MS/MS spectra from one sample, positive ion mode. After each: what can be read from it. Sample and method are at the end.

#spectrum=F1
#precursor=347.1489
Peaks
119.0858  0.439 = C9H11+
133.1013  0.418
149.0601  0.448 = C9H9O2+
157.1010  0.436 = C12H13+
171.1163  0.466
199.1114  0.492 = C14H15O+
213.0910  0.420 = C14H13O2+
227.1069  0.601 = C15H15O2+
241.1227  0.568 = C16H17O2+
255.1390  0.406 = C17H19O2+ loss of C2H4O4
269.1173  0.447 = C17H17O3+ loss of C2H6O3
283.1695  0.479
287.1286  0.634 = C17H19O4+ loss of C2H4O2
301.1437  0.544 = C18H21O4+ loss of CH2O2
301.1800  0.492
329.1378  0.443
329.1746  0.741
347.1487  1.000 = precursor
Call: Composition C19H23O6+; not identified further. (p = 1.00). It comes off at 7.7 min.

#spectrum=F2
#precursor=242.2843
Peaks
57.0707  0.010 = C4H9+
95.0861  0.011
100.1127  0.014 = C6H14N+
109.0651  0.009
123.0806  0.017
142.1589  0.137 = C9H20N+
151.0751  0.012
165.0913  0.015
169.1015  0.011
183.0805  0.010
183.1015  0.039
183.1167  0.014
184.2060  0.030 = C12H26N+ loss of C4H10
186.2216  0.064 = C12H28N+ loss of C4H8
193.0860  0.009
197.1324  0.016
215.1049  0.011
242.2840  1.000 = precursor
Call: Tentatively Tetrabutylammonium, CCCC[N+](CCCC)(CCCC)CCCC or a related isomer (C16H36N, [M]+). (p = 0.66). It comes off at 7.7 min.
Chance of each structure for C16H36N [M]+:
0.18 Tetrabutylammonium, CCCC[N+](CCCC)(CCCC)CCCC
0.82 not listed

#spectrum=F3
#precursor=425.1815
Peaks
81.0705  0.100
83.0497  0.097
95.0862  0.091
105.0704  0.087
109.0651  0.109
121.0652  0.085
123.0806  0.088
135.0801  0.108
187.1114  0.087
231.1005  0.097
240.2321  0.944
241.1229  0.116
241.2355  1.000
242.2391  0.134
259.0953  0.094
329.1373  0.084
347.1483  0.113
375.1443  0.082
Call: Ion formula probably C21H29O9+. Another ion of the same compound would help confirm this. Much of the strong signal is not assigned to this ion. It comes off at 7.7 min.

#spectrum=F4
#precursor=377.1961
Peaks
123.0803  0.732
133.1012  0.764
173.0960  0.788 = C12H13O+
211.1124  0.768 = C15H15O+
239.1073  0.740
243.1012  0.848
253.1237  0.740
257.1164  0.851
271.1329  0.862 = C17H19O3+
285.1123  0.781
285.1487  0.725 = C18H21O3+ loss of C3H8O3
299.1275  0.916 = C18H19O4+ loss of C3H10O2
299.1642  0.781 = C19H23O3+ loss of C2H6O3
317.1387  1.000 = C18H21O5+ loss of C3H8O
331.1558  0.747 = C19H23O5+ loss of C2H6O
359.1482  0.924
359.1890  0.739
377.1972  0.793 = precursor
Call: Likely formula C21H28O6 ([M+H]+, ion C21H29O6+). (p = 0.82). It comes off at 7.7 min.

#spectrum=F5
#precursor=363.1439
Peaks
107.0861  0.542 = C8H11+
119.0857  0.548 = C9H11+
171.1165  0.538 = C13H15+
187.1120  0.569 = C13H15O+
215.1072  0.637 = C14H15O2+
229.1225  0.614 = C15H17O2+
243.1013  0.602
243.1377  0.653 = C16H19O2+
257.1169  0.746
257.1534  0.577 = C17H21O2+
271.1335  0.608 = C17H19O3+ loss of C2H4O4
285.1483  0.725 = C18H21O3+ loss of CH2O4
299.1643  0.641
303.1231  0.668 = C17H19O5+ loss of C2H4O2
303.1599  0.728
317.1752  0.616
345.1703  1.000
363.1429  0.995 = precursor
Call: Likely formula C19H22O7 ([M+H]+, ion C19H23O7+). (p = 0.86). It comes off at 7.7 min.
Chance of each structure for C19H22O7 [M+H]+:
0.14 Nagilactone C, CC(C)c1oc(=O)cc2c1C(O)C1OC(=O)C3(C)C(O)C4OC4C2(C)C13
0.04 CC1C(=O)OC2CC34C5OC(=O)C3(OC3OC(=O)C(C)C34C(C)C5C)C21
0.82 not listed

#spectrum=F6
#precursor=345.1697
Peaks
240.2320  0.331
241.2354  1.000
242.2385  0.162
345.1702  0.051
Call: Ion formula probably C20H25O5+. This scan alone may not settle the call. Much of the strong signal is not assigned to this ion. It comes off at 7.7 min.

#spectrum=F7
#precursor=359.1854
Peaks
59.0501  1.000 = C3H7O+
81.0707  0.323 = C6H9+
83.0499  0.418 = C5H7O+
95.0862  0.473 = C7H11+
107.0861  0.356 = C8H11+
109.0289  0.395 = C6H5O2+
109.1017  0.356 = C8H13+
111.0445  0.315 = C6H7O2+
125.0236  0.305 = C6H5O3+
157.1006  0.294
197.1326  0.292 = C15H17+
211.1123  0.352 = C15H15O+
225.1291  0.335 = C16H17O+
267.1384  0.286 = C18H19O2+ loss of C3H8O3
299.1281  0.306 = C18H19O4+ loss of C3H8O
313.1436  0.315 = C19H21O4+ loss of C2H6O
341.1749  0.374 = C21H25O4+ loss of H2O
359.1880  0.774 = precursor
Call: Likely formula C21H26O5 ([M+H]+, ion C21H27O5+). (p = 0.84). It comes off at 7.8 min.

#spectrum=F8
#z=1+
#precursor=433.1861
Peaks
75.0448  0.161 = C3H7O2+
81.0707  0.195 = C6H9+
83.0499  0.240 = C5H7O+
93.0704  0.200 = C7H9+
95.0863  0.212 = C7H11+
97.0653  0.170 = C6H9O+
105.0703  0.165 = C8H9+
107.0860  0.151 = C8H11+
109.0652  0.208 = C7H9O+
119.0859  0.197 = C9H11+
123.0806  0.153
133.1011  0.159
137.0600  0.168 = C8H9O2+
288.2896  1.000
327.1585  0.151
355.1539  0.207 = C21H23O5+ loss of C2H6O3
373.1650  0.160 = C21H25O6+ loss of C2H4O2
433.1830  0.335 = precursor
Call: Likely formula C23H28O8 ([M+H]+, ion C23H29O8+). (p = 0.78). It comes off at 7.8 min.
Chance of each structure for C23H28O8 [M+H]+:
0.10 Salvinorin A, COC(=O)C1CC(OC(C)=O)C(=O)C2C1(C)CCC1C(=O)OC(c3ccoc3)CC12C
0.90 not listed

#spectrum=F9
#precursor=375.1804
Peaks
60.0453  0.489
81.0707  0.321 = C6H9+
93.0705  0.331 = C7H9+
99.0449  0.338 = C5H7O2+
105.0705  0.322 = C8H9+
107.0860  0.322 = C8H11+
109.0653  0.337 = C7H9O+
119.0859  0.320 = C9H11+
227.1068  0.339 = C15H15O2+
255.1380  0.327 = C17H19O2+
269.1190  0.342 = C17H17O3+
269.1521  0.411
297.1487  0.348 = C19H21O3+ loss of C2H6O3
315.1236  0.317 = C18H19O5+ loss of C3H8O
315.1600  0.458 = C19H23O4+ loss of C2H4O2
329.1758  0.464 = C20H25O4+ loss of CH2O2
357.1706  0.534 = C21H25O5+ loss of H2O
375.1809  1.000 = precursor
Call: Likely formula C21H26O6 ([M+H]+, ion C21H27O6+). (p = 0.85). It comes off at 7.8 min.

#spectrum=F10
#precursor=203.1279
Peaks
55.0552  0.255 = C4H7+
83.0863  0.323 = C6H11+
97.1017  0.886 = C7H13+
105.0703  0.164 = C8H9+ loss of C2H10O4
107.0860  0.335 = C8H11+ loss of C2H8O4
119.0858  0.180 = C9H11+ loss of CH8O4
125.0963  1.000 = C8H13O+ loss of C2H6O3
129.0702  0.137
135.0802  0.182 = C9H11O+ loss of CH8O3
143.0856  0.253
153.0907  0.137 = C9H13O2+ loss of CH6O2
157.1013  0.341
159.1168  0.172
161.0961  0.245
175.0754  0.172
175.1119  0.248
185.0960  0.133
203.1267  0.264 = precursor
Call: Likely formula C10H18O4 ([M+H]+, ion C10H19O4+). This scan alone may not settle the call. (p = 0.90). It comes off at 7.9 min.
Chance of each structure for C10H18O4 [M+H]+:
0.16 COC(=O)CCCCCCCC(=O)O
0.08 Sebacic acid, O=C(O)CCCCCCCCC(=O)O
0.76 not listed

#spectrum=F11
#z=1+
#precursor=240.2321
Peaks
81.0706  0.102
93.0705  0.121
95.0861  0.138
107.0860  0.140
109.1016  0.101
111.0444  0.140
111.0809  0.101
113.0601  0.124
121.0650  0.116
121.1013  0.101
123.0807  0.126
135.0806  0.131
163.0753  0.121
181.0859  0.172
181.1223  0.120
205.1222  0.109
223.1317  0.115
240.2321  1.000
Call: Ion formula probably C15H30NO+. It comes off at 7.9 min.

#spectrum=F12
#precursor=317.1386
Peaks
119.0858  0.406 = C9H11+
169.1014  0.360 = C13H13+
171.1167  0.328 = C13H15+
183.1169  0.380 = C14H15+
197.0963  0.371 = C14H13O+
197.1326  0.341 = C15H17+
211.1120  0.427 = C15H15O+
215.1066  0.361 = C14H15O2+
229.1206  0.431
243.1379  0.387 = C16H19O2+ loss of C2H2O3
257.1207  0.524
257.1541  0.431
258.1113  0.475
271.1329  0.386 = C17H19O3+ loss of CH2O2
271.1696  0.494
299.1644  0.522
302.0418  0.467
317.1390  1.000 = precursor
Call: Composition C18H21O5+; not identified further. (p = 0.97). It comes off at 7.9 min.

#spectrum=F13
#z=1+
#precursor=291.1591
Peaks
119.0858  0.331 = C9H11+
143.0856  0.361 = C11H11+
145.1011  0.321 = C11H13+
157.1013  0.493 = C12H13+
171.1169  0.461 = C13H15+
175.1117  0.329 = C12H15O+
185.0959  0.373 = C13H13O+
185.1324  0.377 = C14H17+
189.0910  0.327 = C12H13O2+
203.1065  0.454 = C13H15O2+ loss of C4H8O2
217.0859  0.329 = C13H13O3+ loss of C4H10O
217.1219  0.414
231.1009  0.528
231.1374  0.510
245.1162  0.347
245.1537  0.406 = C16H21O2+ loss of CH2O2
273.1488  0.404 = C17H21O3+ loss of H2O
291.1599  1.000 = precursor
Call: Composition C17H23O4+; not identified further. (p = 1.00). It comes off at 7.9 min.

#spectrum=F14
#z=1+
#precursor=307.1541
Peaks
81.0706  0.334 = C6H9+
83.0499  0.461 = C5H7O+
95.0862  0.315 = C7H11+
107.0860  0.358 = C8H11+
123.0807  0.320
145.1012  0.332 = C11H13+
159.0805  0.331 = C11H11O+
159.1167  0.417 = C12H15+
173.0962  0.374 = C12H13O+
187.1115  0.454 = C13H15O+
201.0910  0.308 = C13H13O2+
201.1277  0.336 = C14H17O+
229.1224  0.453 = C15H17O2+ loss of C2H6O3
247.0954  0.312
247.1325  0.437
261.1482  0.312
289.1439  0.445 = C17H21O4+ loss of H2O
307.1546  1.000 = precursor
Call: Likely formula C17H22O5 ([M+H]+, ion C17H23O5+). (p = 0.78). It comes off at 8.0 min.

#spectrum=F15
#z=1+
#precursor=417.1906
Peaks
59.0501  1.000 = C3H7O+
81.0707  0.366 = C6H9+
83.0498  0.489 = C5H7O+
93.0705  0.357 = C7H9+
95.0862  0.375 = C7H11+
107.0858  0.457 = C8H11+
109.0653  0.395 = C7H9O+
111.0444  0.398 = C6H7O2+
119.0859  0.459 = C9H11+
121.0648  0.367 = C8H9O+
121.1014  0.437
123.0808  0.412
133.1012  0.431
157.1013  0.347 = C12H13+
203.1066  0.361 = C13H15O2+
283.1332  0.366 = C18H19O3+
371.1844  0.336
417.1939  0.835 = precursor
Call: Likely formula C23H28O7 ([M+H]+, ion C23H29O7+). (p = 0.82). It comes off at 8.0 min.

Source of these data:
Listed for the study as a whole: Synechococcus, environmental samples
Instrument: Q Exactive
This injection: method: Pos mode, MS2
Data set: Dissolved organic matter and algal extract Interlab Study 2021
